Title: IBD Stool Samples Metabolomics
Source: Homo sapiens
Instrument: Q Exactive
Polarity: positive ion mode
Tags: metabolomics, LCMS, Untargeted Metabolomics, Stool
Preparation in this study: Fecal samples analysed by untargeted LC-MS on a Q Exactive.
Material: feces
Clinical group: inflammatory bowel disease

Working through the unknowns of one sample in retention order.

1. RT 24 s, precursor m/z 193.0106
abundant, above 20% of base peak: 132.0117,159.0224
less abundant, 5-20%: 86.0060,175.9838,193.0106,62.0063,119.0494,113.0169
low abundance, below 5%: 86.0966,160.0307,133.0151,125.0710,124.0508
Precursor loses NH3 to 175.9838, H2S to 159.0224. Formula candidates: C5H9N2O2S2+ (63% of fragment height). If right, neutral C5H8N2O2S2, [M+H]+. Under C5H9N2O2S2+: peaks explained: 175.9838 C5H6NO2S2+, 159.0224 C5H7N2O2S+, 132.0117 C4H6NO2S+, 113.0169 C4H5N2S+, 86.0060 C3H4NS+, 62.0063 CH4NS+.

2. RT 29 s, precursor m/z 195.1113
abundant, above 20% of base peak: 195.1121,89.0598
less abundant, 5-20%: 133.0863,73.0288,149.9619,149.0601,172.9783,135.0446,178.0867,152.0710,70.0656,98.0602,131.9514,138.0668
Fragments with one fitting formula: 152.0710 C8H10NO2+, 138.0668 C6H8N3O+, 133.0863 C6H13O3+, 98.0602 C5H8NO+, 89.0598 C4H9O2+, 73.0288 C3H5O2+, 70.0656 C4H8N+.

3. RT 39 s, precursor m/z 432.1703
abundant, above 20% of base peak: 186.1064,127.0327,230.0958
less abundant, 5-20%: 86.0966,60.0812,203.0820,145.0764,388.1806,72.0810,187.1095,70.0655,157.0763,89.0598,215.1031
Precursor loses CO2 to 388.1806. Fragments with one fitting formula: 157.0763 C10H9N2+, 145.0764 C9H9N2+, 89.0598 C4H9O2+, 86.0966 C5H12N+, 72.0810 C4H10N+, 70.0655 C4H8N+, 60.0812 C3H10N+. Formula candidates: C20H26N5O4S+ (81% of fragment height).

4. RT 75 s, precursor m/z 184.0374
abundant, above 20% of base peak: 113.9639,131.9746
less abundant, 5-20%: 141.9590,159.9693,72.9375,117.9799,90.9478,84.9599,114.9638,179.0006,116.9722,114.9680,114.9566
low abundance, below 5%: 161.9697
Reads as inorganic or metal-containing ion.

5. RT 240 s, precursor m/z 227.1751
abundant, above 20% of base peak: 100.1122 [C6H14N+],90.9767,227.1755 [C12H23N2O2+ (precursor)],95.0856 [C7H11+],175.1484,209.1651 [C12H21N2O+],83.0857 [C6H11+],109.1015 [C8H13+],81.0701 [C6H9+]
less abundant, 5-20%: 208.1702,97.1013 [C7H13+],193.1595,67.0546 [C5H7+],69.0702 [C5H9+]
Best ion formula, uncertain: C12H23N2O2+.

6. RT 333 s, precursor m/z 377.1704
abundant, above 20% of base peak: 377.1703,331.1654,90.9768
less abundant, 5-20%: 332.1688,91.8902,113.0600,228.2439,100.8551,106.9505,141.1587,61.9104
Precursor loses CH2O2 to 331.1654. Fragments with one fitting formula: 113.0600 C6H9O2+.

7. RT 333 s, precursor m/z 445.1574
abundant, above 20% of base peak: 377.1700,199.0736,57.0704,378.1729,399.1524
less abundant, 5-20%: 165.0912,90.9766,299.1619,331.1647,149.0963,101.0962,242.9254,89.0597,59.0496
Precursor loses CH2O2 to 399.1524. Fragments with one fitting formula: 149.0963 C10H13O+, 101.0962 C6H13O+, 89.0597 C4H9O2+, 59.0496 C3H7O+, 57.0704 C4H9+.
